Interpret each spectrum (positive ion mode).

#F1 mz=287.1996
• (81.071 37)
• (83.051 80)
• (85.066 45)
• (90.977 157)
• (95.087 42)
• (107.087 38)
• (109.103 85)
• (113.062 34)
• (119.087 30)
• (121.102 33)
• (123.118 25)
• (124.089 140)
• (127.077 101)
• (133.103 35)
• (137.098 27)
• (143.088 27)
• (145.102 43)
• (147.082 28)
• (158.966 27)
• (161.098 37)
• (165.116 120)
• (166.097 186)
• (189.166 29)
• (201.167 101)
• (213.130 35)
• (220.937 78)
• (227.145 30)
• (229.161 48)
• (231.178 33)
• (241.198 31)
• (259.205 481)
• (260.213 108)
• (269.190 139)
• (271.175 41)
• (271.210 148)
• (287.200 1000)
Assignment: Ion formula probably C19H27O2+. Retention time: 5.1 min.

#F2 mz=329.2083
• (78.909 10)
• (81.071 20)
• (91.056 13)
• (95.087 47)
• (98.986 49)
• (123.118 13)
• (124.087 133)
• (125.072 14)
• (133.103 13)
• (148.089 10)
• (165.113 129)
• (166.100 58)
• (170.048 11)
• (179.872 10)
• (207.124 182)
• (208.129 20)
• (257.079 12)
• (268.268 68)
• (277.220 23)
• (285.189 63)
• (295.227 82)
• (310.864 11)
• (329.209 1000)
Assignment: The ion is C19H30NaO3+. Another ion of the same compound would help confirm this. Retention time: 5.1 min.

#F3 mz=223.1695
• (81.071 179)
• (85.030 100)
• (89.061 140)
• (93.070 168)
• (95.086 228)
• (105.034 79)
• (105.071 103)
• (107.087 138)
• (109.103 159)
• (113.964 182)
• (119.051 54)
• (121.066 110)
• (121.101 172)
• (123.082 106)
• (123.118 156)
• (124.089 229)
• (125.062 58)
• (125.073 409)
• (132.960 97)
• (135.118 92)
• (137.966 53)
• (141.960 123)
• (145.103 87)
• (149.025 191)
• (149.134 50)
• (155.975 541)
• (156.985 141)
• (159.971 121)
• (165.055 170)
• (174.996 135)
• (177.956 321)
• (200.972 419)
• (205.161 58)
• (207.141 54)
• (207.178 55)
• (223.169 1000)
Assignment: Ion formula probably C14H23O2+. May be an in-source fragment. Some main peaks are unassigned, so the spectrum may be mixed. Retention time: 5.1 min.

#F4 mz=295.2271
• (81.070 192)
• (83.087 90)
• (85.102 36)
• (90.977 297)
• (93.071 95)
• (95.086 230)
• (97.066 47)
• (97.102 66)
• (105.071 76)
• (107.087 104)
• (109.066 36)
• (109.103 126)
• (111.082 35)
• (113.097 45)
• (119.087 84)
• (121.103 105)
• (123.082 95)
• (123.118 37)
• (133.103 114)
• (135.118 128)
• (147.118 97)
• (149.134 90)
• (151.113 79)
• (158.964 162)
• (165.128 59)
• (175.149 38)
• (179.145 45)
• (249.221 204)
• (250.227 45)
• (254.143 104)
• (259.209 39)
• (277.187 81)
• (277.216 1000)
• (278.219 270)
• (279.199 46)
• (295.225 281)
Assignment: The ion is C18H31O3+. Retention time: 5.1 min.

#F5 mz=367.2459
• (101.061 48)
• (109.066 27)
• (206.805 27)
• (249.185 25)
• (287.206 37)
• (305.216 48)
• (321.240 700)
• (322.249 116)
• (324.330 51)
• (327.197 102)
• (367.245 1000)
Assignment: Ion formula probably C19H36NaO5+. Retention time: 5.1 min.

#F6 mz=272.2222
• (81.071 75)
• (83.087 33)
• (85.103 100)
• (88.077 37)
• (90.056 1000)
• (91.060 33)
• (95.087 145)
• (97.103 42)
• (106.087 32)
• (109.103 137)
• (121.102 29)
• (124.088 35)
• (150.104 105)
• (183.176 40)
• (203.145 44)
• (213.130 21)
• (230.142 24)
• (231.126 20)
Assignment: Tentatively N-Dodecanoyl-N-methylglycine, CCCCCCCCCCCC(=O)N(C)CC(=O)O or a related isomer (C15H29NO3, [M+H]+). Likely class: Carboxylic acids and derivatives. A better scan would help confirm this. Retention time: 5.1 min.
Fragment ions: 97.103 C7H13+ | 90.056 C3H8NO2+
Ranked candidates for C15H29NO3 [M+H]+: 0.62 N-Dodecanoyl-N-methylglycine, CCCCCCCCCCCC(=O)N(C)CC(=O)O | 0.05 2-(dodecanoylamino)propanoic acid, CCCCCCCCCCCC(=O)NC(C)C(=O)O | 0.33 not listed

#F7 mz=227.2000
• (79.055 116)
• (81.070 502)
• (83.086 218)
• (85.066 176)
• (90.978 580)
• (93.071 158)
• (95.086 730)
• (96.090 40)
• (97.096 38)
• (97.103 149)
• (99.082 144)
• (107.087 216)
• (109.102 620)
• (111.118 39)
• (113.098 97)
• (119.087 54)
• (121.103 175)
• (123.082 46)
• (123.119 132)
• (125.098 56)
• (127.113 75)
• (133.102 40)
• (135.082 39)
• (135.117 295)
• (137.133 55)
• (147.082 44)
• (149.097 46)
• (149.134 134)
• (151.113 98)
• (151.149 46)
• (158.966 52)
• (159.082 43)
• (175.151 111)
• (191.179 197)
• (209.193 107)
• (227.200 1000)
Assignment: The ion is C14H27O2+. A better scan would help confirm this. Retention time: 5.1 min.

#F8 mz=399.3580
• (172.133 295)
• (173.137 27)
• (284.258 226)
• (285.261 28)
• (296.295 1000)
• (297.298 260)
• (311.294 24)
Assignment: The ion is C23H47N2O3+. Retention time: 5.2 min.

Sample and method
Instrument: Orbitrap (Q-Exactive)
Study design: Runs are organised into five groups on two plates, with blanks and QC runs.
Run type: blank
Repository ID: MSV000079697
